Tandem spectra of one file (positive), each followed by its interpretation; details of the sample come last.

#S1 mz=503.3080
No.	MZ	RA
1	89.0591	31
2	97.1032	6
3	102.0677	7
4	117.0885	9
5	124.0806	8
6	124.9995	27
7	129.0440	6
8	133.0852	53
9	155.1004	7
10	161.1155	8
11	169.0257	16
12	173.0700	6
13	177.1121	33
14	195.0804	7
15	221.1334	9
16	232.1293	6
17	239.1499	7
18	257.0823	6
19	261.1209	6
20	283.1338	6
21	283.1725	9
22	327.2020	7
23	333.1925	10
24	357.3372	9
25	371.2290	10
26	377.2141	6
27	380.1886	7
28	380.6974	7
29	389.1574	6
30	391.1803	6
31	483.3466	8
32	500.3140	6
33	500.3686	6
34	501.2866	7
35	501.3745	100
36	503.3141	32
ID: Ion formula probably C22H47O12+. Eluted at 7.8 min.

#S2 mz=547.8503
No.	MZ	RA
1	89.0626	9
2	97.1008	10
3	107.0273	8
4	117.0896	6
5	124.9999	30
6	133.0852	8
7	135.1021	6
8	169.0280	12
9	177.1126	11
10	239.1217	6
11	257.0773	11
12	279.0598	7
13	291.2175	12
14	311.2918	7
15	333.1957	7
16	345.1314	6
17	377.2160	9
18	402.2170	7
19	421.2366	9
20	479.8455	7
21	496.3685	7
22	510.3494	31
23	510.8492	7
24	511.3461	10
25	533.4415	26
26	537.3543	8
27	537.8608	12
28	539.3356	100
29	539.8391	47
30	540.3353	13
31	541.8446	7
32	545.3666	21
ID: By mass alone: 135.1021 C6H15O3+, 97.1008 C7H13+. Eluted at 8.5 min.

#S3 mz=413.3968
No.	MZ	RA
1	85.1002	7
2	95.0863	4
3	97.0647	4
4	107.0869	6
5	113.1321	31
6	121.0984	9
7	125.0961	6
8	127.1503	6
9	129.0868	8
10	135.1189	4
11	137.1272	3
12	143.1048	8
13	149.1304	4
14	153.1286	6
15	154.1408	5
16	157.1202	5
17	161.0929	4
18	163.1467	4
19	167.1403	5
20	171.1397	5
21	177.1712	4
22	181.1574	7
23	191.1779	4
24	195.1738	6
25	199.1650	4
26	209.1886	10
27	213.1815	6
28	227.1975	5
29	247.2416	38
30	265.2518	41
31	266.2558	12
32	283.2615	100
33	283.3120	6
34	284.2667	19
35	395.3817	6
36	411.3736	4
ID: Formula candidates: C26H53O3+ (40% of fragment height). By mass alone: 113.1321 C8H17+, 85.1002 C6H13+. Eluted at 9.5 min.

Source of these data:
Study organism: Homo sapiens
Mass spectrometer: maXis
Study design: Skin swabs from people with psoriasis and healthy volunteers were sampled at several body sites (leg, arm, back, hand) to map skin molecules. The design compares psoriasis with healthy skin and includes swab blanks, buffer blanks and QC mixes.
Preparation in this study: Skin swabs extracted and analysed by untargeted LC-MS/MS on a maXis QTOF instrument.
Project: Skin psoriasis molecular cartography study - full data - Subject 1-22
Tags: Skin, Psoriasis
Repository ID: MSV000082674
